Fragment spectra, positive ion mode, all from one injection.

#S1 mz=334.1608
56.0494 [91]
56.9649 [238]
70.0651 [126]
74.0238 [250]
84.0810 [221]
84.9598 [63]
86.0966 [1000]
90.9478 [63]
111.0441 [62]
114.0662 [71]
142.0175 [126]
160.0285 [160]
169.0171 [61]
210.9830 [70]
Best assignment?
Likely formula C13H23N3O7 ([M+H]+, ion C13H24N3O7+). A better scan would help confirm this. Estimated probability 0.75. CE 60.
Possible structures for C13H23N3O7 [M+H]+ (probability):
- Ile-Asp-Ser, CCC(C)C(N)C(=O)NC(CC(=O)O)C(=O)NC(CO)C(=O)O, p=0.09
- Leu-Asp-Ser, CC(C)CC(N)C(=O)NC(CC(=O)O)C(=O)NC(CO)C(=O)O, p=0.08
- Asp-Ile-Ser, CCC(C)C(NC(=O)C(N)CC(=O)O)C(=O)NC(CO)C(=O)O, p=0.05
- Asp-Leu-Ser, CC(C)CC(NC(=O)C(N)CC(=O)O)C(=O)NC(CO)C(=O)O, p=0.04
- not listed, p=0.74

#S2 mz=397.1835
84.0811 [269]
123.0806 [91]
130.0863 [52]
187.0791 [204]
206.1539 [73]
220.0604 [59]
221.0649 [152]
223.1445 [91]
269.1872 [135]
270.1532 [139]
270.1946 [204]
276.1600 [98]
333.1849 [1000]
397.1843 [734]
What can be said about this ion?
Peaks explained: 333.1849 C15H29N2O4S+, 187.0791 C9H15O2S+, 84.0811 C5H10N+. Tentative composition C16H33N2O5S2+. Estimated probability 0.75. CE 25.

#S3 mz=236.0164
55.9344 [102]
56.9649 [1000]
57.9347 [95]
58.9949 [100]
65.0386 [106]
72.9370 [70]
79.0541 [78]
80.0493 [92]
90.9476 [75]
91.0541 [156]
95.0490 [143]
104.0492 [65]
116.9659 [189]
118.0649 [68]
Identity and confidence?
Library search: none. Formula: undetermined. Small ions: 80.0493 C5H6N+. CE 80.

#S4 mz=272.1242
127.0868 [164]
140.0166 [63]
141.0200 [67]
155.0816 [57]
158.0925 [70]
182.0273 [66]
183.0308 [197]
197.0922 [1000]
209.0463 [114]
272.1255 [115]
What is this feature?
Likely formula C11H17N3O5 ([M+H]+, ion C11H18N3O5+). A better scan would help confirm this. Estimated probability 0.73. CE 20.

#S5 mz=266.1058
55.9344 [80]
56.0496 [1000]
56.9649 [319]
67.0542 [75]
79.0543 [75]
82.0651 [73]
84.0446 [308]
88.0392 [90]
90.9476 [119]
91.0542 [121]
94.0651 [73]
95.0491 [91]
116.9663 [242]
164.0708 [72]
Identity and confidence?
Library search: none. Formula: undetermined. Small ions: 95.0491 C6H7O+, 91.0542 C7H7+, 88.0392 C3H6NO2+, 84.0446 C4H6NO+, 56.0496 C3H6N+. Commonly read as 84.0446 (glutamate or glutamine fragment), though other structures fit. CE 80.

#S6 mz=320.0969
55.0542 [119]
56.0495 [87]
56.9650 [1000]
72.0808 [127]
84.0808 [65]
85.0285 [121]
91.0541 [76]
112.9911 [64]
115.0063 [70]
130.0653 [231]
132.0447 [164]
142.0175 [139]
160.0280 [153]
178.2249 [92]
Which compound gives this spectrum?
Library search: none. Formula: undetermined. Small ions: 130.0653 C9H8N+, 85.0285 C4H5O2+, 72.0808 C4H10N+, 56.0495 C3H6N+, 55.0542 C4H7+. Commonly read as 130.0653 (indole methylene), though other structures fit. CE 80.

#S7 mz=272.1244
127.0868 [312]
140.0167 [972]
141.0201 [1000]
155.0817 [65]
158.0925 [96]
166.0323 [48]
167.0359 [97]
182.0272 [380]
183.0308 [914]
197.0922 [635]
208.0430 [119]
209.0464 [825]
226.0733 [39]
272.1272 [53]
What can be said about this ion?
Tentative composition C11H18N3O5+. A better scan would help confirm this. Some main peaks are unassigned, so the spectrum may be mixed. CE 25.

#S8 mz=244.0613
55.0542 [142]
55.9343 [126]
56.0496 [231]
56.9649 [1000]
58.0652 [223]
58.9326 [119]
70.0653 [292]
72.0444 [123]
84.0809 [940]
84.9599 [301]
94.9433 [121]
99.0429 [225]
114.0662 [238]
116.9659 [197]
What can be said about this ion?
Tentative composition C8H15NNaO4S+. A better scan would help confirm this. Estimated probability 0.71. CE 80.
Possible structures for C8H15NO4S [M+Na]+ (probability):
- N-Acetyl-S-(2-hydroxypropyl)-cysteine, CC(=O)NC(CSCC(C)O)C(=O)O, p=0.17
- N-Acetyl-S- (3-hydroxypropyl)-cysteine, CC(=O)NC(CSCCCO)C(=O)O, p=0.05
- not listed, p=0.78

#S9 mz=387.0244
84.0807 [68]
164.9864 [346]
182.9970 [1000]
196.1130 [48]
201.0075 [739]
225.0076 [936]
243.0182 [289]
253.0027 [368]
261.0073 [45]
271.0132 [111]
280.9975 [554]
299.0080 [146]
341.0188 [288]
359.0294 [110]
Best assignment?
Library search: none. Candidate ion formulas, none certain: C12H11N4O9S+, score 0.51. The first would be C12H10N4O9S as [M+H]+. Losses from the precursor: CO to 359.0294, CH2O2 to 341.0188. Small ions: 84.0807 C5H10N+. CE 25.

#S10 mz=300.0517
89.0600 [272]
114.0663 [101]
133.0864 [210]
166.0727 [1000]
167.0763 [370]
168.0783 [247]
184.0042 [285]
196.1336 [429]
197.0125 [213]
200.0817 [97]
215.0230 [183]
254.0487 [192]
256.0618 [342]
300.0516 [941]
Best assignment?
Tentative composition C10H15NNaO6S+. Another ion of the same compound would help confirm this. CE 25.

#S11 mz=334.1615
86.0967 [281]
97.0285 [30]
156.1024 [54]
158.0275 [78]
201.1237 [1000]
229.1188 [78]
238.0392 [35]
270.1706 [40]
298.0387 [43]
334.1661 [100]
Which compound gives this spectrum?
Likely formula C13H23N3O7 ([M+H]+, ion C13H24N3O7+). Estimated probability 0.80. CE 25.
Possible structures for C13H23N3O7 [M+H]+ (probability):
- Ile-Asp-Ser, CCC(C)C(N)C(=O)NC(CC(=O)O)C(=O)NC(CO)C(=O)O, p=0.13
- Leu-Asp-Ser, CC(C)CC(N)C(=O)NC(CC(=O)O)C(=O)NC(CO)C(=O)O, p=0.11
- Asp-Ile-Ser, CCC(C)C(NC(=O)C(N)CC(=O)O)C(=O)NC(CO)C(=O)O, p=0.07
- Asp-Leu-Ser, CC(C)CC(NC(=O)C(N)CC(=O)O)C(=O)NC(CO)C(=O)O, p=0.05
- not listed, p=0.64

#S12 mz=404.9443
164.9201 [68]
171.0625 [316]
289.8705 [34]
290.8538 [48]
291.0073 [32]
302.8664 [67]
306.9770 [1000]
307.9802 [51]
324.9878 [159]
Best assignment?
Reads as inorganic or metal-containing ion. Estimated probability 0.80. CE 25.

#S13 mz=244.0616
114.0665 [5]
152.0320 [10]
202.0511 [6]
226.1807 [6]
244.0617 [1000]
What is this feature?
Assigned ions: 202.0511 C6H13NNaO3S+, 152.0320 C5H7NNaO3+. Likely formula C8H15NO4S ([M+Na]+, ion C8H15NNaO4S+). Likely class: Carboxylic acids and derivatives. Estimated probability 0.73. CE 10.
Possible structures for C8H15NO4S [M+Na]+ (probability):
- N-Acetyl-S-(2-hydroxypropyl)-cysteine, CC(=O)NC(CSCC(C)O)C(=O)O, p=0.26
- N-Acetyl-S- (3-hydroxypropyl)-cysteine, CC(=O)NC(CSCCCO)C(=O)O, p=0.08
- not listed, p=0.66

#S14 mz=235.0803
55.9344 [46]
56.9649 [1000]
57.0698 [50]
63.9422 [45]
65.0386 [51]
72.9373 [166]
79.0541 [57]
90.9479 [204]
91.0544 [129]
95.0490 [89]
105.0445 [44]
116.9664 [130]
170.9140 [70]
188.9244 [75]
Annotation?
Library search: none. Formula: undetermined. Small ions: 95.0490 C6H7O+, 91.0544 C7H7+, 79.0541 C6H7+, 65.0386 C5H5+, 57.0698 C4H9+. CE 80.

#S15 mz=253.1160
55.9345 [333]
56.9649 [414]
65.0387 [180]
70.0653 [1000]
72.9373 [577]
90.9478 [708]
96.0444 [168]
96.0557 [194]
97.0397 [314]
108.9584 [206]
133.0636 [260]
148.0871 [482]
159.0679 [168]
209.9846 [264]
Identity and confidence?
[M+Na]+ of C10H18N2O4; best candidate, uncertain: N,N'-Diacetyl-lysine, CC(=O)NCCCCC(NC(C)=O)C(=O)O. Likely class: Carboxylic acids and derivatives. A better scan would help confirm this. Estimated probability 0.50. CE 80.
Possible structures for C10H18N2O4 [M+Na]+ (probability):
- N,N'-Diacetyl-lysine, CC(=O)NCCCCC(NC(C)=O)C(=O)O, p=0.50
- not listed, p=0.50

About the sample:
Source given for the study: Homo sapiens
Dataset: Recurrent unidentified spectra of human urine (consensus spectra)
